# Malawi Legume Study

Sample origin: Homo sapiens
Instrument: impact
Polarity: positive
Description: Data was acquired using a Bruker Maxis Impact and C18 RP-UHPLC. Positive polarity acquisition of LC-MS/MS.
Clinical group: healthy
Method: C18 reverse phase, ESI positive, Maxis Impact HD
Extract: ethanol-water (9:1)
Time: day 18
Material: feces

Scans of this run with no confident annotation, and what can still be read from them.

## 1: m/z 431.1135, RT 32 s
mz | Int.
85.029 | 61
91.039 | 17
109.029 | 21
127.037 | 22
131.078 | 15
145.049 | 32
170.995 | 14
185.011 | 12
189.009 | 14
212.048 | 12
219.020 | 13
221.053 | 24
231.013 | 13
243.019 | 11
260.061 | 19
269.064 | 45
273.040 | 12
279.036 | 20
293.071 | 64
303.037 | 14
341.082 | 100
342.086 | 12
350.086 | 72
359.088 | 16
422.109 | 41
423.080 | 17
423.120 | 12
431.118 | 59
Precursor loses C6H10O5 to 269.064. Ranked ion formulas (unconfirmed): C17H23N2O9S+ 0.10.

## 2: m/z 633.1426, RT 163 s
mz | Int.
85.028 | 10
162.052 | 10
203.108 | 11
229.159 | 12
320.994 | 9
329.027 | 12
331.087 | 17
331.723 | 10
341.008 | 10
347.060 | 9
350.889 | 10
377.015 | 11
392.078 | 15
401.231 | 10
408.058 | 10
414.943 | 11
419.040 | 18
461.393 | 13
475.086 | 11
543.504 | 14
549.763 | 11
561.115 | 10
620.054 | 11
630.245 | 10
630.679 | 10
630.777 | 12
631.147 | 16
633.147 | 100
[M+Na]+ of C27H30O16; a weak lead is RUTIN, CC1OC(OCC2OC(Oc3c(-c4ccc(O)c(O)c4)oc4cc(O)cc(O)c4c3=O)C(O)C(O)C2O)C(O)C(O)C1O or something close to it. Likely class: Flavonoids. This scan alone may not settle the call.
Candidates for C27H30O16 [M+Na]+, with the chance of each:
RUTIN, CC1OC(OCC2OC(Oc3c(-c4ccc(O)c(O)c4)oc4cc(O)cc(O)c4c3=O)C(O)C(O)C2O)C(O)C(O)C1O 20%
CC1OC(OC2C(O)C(CO)OC(Oc3cc(O)c4c(=O)c(O)c(-c5ccc(O)c(O)c5)oc4c3)C2O)C(O)C(O)C1O 4%
CC1OC(OCC2OC(O)C(O)C(O)C2O)C(O)C(Oc2c(-c3ccc(O)c(O)c3)oc3cc(O)cc(O)c3c2=O)C1O 3%
none of these 73%

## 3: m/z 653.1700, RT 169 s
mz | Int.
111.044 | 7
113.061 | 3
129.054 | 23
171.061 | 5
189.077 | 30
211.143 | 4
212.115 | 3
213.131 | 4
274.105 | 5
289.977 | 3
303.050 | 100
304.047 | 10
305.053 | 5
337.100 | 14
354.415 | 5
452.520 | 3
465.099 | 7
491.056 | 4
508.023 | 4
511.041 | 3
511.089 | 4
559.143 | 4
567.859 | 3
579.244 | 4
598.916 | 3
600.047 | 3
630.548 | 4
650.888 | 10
Ion C29H33O17+, likely [M+H]+ of C29H32O17; structure open. Likely class: Flavonoids.

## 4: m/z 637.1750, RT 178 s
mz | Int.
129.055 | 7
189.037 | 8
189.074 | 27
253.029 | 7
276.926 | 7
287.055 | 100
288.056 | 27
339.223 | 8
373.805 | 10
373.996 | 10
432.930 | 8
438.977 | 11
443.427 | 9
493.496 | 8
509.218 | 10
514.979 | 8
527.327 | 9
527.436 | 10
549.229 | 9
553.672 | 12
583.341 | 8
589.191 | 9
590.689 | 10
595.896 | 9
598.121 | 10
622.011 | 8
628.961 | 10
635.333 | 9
Best ion formula, uncertain: C29H33O16+. Likely class: Flavonoids.

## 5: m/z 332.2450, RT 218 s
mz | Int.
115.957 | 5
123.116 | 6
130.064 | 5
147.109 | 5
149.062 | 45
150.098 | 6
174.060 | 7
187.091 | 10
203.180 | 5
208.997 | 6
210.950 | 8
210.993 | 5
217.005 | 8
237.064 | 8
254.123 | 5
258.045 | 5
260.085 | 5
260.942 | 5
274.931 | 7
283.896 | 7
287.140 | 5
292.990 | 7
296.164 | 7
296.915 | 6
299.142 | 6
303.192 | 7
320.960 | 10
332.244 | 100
Best ion formula, uncertain: C17H34NO5+. This ion alone may not settle the call.

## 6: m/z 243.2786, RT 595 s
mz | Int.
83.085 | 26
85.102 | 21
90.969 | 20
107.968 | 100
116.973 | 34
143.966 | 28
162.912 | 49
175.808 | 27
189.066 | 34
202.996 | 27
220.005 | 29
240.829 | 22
Small ions: 85.102 C6H13+.
